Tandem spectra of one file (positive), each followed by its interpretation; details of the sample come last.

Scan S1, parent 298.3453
m/z 158.192 = 9 [C10H24N+ (C10H20 lost)] | 184.212 = 5 | 186.221 = 13 [C12H28N+ (C8H16 lost)] | 298.347 = 100 [C20H44N+ (precursor)]
Call: Tentative composition C20H44N+. Estimated probability 0.80. Retention time: 482 s.

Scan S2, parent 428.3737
m/z 309.279 = 100 [C20H37O2+ (C5H13NO2 lost)] | 310.282 = 21 | 428.373 = 12 [C25H50NO4+ (precursor)]
Call: [M]+ of C25H50NO4; a weak lead is CCCCCCCCC=CCCCCCCCC(=O)OCC[N+](C)(CCO)CCO or something close to it. Estimated probability 0.59. Retention time: 494 s.
Structure candidates for C25H50NO4 [M]+, most likely first: CCCCCCCCC=CCCCCCCCC(=O)OCC[N+](C)(CCO)CCO, p=0.59; none of these, p=0.41

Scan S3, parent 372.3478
m/z 283.264 = 100 [C18H35O2+ (C4H11NO lost)] | 284.266 = 17 | 310.310 = 6 [C20H40NO+ (C2H6O2 lost)] | 372.347 = 10 [C22H46NO3+ (precursor)]
Call: [M]+ of C22H46NO3; a weak lead is 2-hexadecanoyloxyethyl-(2-hydroxyethyl)-dimethylazanium, CCCCCCCCCCCCCCCC(=O)OCC[N+](C)(C)CCO or something close to it. Estimated probability 0.63. Retention time: 495 s.
Structure candidates for C22H46NO3 [M]+, most likely first: 2-hexadecanoyloxyethyl-(2-hydroxyethyl)-dimethylazanium, CCCCCCCCCCCCCCCC(=O)OCC[N+](C)(C)CCO, p=0.63; none of these, p=0.37

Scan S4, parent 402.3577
m/z 283.263 = 100 [C18H35O2+ (C5H13NO2 lost)] | 284.266 = 24 | 400.272 = 13 | 400.342 = 5
Call: [M]+ of C23H48NO4; a weak lead is 2-hexadecanoyloxyethyl-bis(2-hydroxyethyl)-methylazanium, CCCCCCCCCCCCCCCC(=O)OCC[N+](C)(CCO)CCO or something close to it. This scan alone may not settle the call. Estimated probability 0.64. Retention time: 496 s.
Structure candidates, most likely first: 2-hexadecanoyloxyethyl-bis(2-hydroxyethyl)-methylazanium, CCCCCCCCCCCCCCCC(=O)OCC[N+](C)(CCO)CCO as [M]+, p=0.64; 2-[2-[2-(methylamino)ethoxy]ethoxy]ethyl hexadecanoate, CCCCCCCCCCCCCCCC(=O)OCCOCCOCCNC as [M+H]+, p=0.03; none of these, p=0.33

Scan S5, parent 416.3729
m/z 297.278 = 100 [C19H37O2+ (C5H13NO2 lost)] | 298.282 = 14 | 416.370 = 12 [C24H50NO4+ (precursor)]
Call: Tentative composition C24H50NO4+. Estimated probability 0.75. Retention time: 504 s.
Structure candidates for C24H50NO4 [M]+, most likely first: CCCCCCCCCCCCCCCCC(=O)OCC[N+](C)(CCO)CCO (in silico), p=0.11; none of these, p=0.89

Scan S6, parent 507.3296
m/z 243.122 = 2 | 381.189 = 2 [C18H30NaO7+ (C9H18 lost)] | 421.219 = 2 [C21H34NaO7+ (C6H14 lost)] | 507.330 = 100 [C27H48NaO7+ (precursor)]
Call: Tentative composition C27H48NaO7+. Estimated probability 0.64. Retention time: 505 s.

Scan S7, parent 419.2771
m/z 171.059 = 2 | 293.139 = 11 [C14H22NaO5+ (C9H18 lost)] | 297.278 = 31 [C19H37O2+ (C4H3NaO3 lost)] | 298.281 = 19 | 299.287 = 4 | 333.167 = 3 [C17H26NaO5+ (C6H14 lost)] | 416.372 = 2 | 419.276 = 100 [C23H40NaO5+ (precursor)]
Call: Tentative composition C23H40NaO5+. Another ion of the same compound would help confirm this. Estimated probability 0.69. Retention time: 508 s.

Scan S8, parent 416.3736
m/z 297.279 = 100 [C19H37O2+ (C5H13NO2 lost)] | 298.281 = 20 | 416.372 = 10 [C24H50NO4+ (precursor)]
Call: Tentative composition C24H50NO4+. Estimated probability 0.75. Retention time: 508 s.
Structure candidates for C24H50NO4 [M]+, most likely first: CCCCCCCCCCCCCCCCC(=O)OCC[N+](C)(CCO)CCO (in silico), p=0.11; none of these, p=0.89

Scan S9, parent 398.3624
m/z 121.067 = 5 [C8H9O+] | 309.278 = 100 [C20H37O2+ (C4H11NO lost)] | 310.282 = 21 | 398.366 = 13 [C24H48NO3+ (precursor)]
Call: [M]+ of C24H48NO3; a weak lead is CCCCCCCCC=CCCCCCCCC(=O)OCC[N+](C)(C)CCO or something close to it. Estimated probability 0.58. Retention time: 508 s.
Structure candidates for C24H48NO3 [M]+, most likely first: CCCCCCCCC=CCCCCCCCC(=O)OCC[N+](C)(C)CCO, p=0.58; none of these, p=0.42

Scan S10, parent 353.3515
m/z 216.232 = 8 [C13H30NO+ (C9H15N lost)] | 309.330 = 3 | 324.328 = 5 [C21H42NO+ (CH3N lost)] | 353.351 = 100 [C22H45N2O+ (precursor)]
Call: Ion C22H45N2O+, likely [M+H]+ of C22H44N2O; structure open. This scan alone may not settle the call. Estimated probability 0.77. Retention time: 510 s.
Structure candidates, most likely first: 2-(2-heptadecyl-4,5-dihydroimidazol-1-yl)ethanol, CCCCCCCCCCCCCCCCCC1=NCCN1CCO as [M+H]+, p=0.39; 2-[2-(15-methylhexadecyl)-4,5-dihydroimidazol-1-yl]ethanol, CC(C)CCCCCCCCCCCCCCC1=NCCN1CCO as [M+H]+, p=0.07; CCCCCCCCCCCCCCCC1=NCC[N+]1(CC)CCO as [M]+, p=0.03; none of these, p=0.51

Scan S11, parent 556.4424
m/z 97.100 = 8 [C7H13+] | 117.091 = 9 [C6H13O2+] | 133.086 = 100 [C6H13O3+] | 134.088 = 7 | 135.100 = 7 [C6H15O3+] | 161.120 = 7 | 169.194 = 19 [C12H25+] | 177.113 = 51 [C8H17O4+] | 213.221 = 9 [C14H29O+] | 221.138 = 14 [C10H21O5+] | 239.149 = 5 [C10H23O6+] | 257.245 = 21 [C16H33O2+] | 283.174 = 7 [C12H27O7+] | 301.273 = 15 [C18H37O3+] | 327.198 = 9 [C14H31O8+] | 371.227 = 25 [C16H35O9+ (C12H27N lost)] | 539.413 = 39 [C28H59O9+ (NH3 lost)] | 556.443 = 9 [C28H62NO9+ (precursor)]
Call: [M+NH4]+ of C28H58O9; a weak lead is Octaethylene glycol monododecyl ether, CCCCCCCCCCCCOCCOCCOCCOCCOCCOCCOCCOCCO or something close to it. Estimated probability 0.59. Retention time: 517 s.
Structure candidates for C28H58O9 [M+NH4]+, most likely first: Octaethylene glycol monododecyl ether, CCCCCCCCCCCCOCCOCCOCCOCCOCCOCCOCCOCCO, p=0.59; none of these, p=0.41

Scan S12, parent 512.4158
m/z 113.136 = 8 | 117.090 = 7 [C6H13O2+] | 133.086 = 100 [C6H13O3+] | 134.091 = 11 | 135.100 = 7 [C6H15O3+] | 169.197 = 17 [C12H25+] | 177.111 = 65 [C8H17O4+] | 195.125 = 7 | 213.222 = 21 [C14H29O+] | 221.137 = 15 [C10H21O5+] | 257.247 = 21 [C16H33O2+] | 265.164 = 7 [C12H25O6+] | 283.175 = 17 [C12H27O7+] | 301.273 = 10 | 327.200 = 34 [C14H31O8+ (C12H27N lost)] | 328.203 = 7 | 495.389 = 20 [C26H55O8+ (NH3 lost)] | 496.396 = 7
Call: [M+NH4]+ of C26H54O8; a weak lead is Dodecylheptaglycol, CCCCCCCCCCCCOCCOCCOCCOCCOCCOCCOCCO or something close to it. Estimated probability 0.64. Retention time: 518 s.
Structure candidates for C26H54O8 [M+NH4]+, most likely first: Dodecylheptaglycol, CCCCCCCCCCCCOCCOCCOCCOCCOCCOCCOCCO, p=0.64; none of these, p=0.36

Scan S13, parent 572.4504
m/z 125.094 = 4 [C8H13O+] | 215.127 = 84 [C11H19O4+] | 216.131 = 17 | 283.262 = 100 [C18H35O2+] | 284.266 = 18 | 572.451 = 30 [C32H62NO7+ (precursor)]
Call: Tentative composition C32H62NO7+. Estimated probability 0.67. Retention time: 520 s.
Structure candidates for C32H62NO7 [M]+, most likely first: CCCCCCCCCCCCCCCC(=O)OCC[N+](C)(CCO)CCOC(=O)CCCCCCCC(=O)O (in silico), p=0.14; none of these, p=0.86

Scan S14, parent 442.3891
m/z 309.277 = 100 [C20H37O2+ (C6H15NO2 lost)] | 310.282 = 23 | 442.388 = 10 [C26H52NO4+ (precursor)]
Call: Tentative composition C26H52NO4+. This scan alone may not settle the call. Estimated probability 0.87. Retention time: 524 s.

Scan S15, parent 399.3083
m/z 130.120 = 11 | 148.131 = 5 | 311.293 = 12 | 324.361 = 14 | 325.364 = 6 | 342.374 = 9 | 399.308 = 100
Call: Composition C21H44NaO5+; not identified further. Another ion of the same compound would help confirm this. Retention time: 540 s.

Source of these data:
Source given for the study: Homo sapiens
Mass spectrometer: maXis
Health: no asthma
Material: child mattress dust
Title: Mattress Dust
Keywords: asthma
Accession: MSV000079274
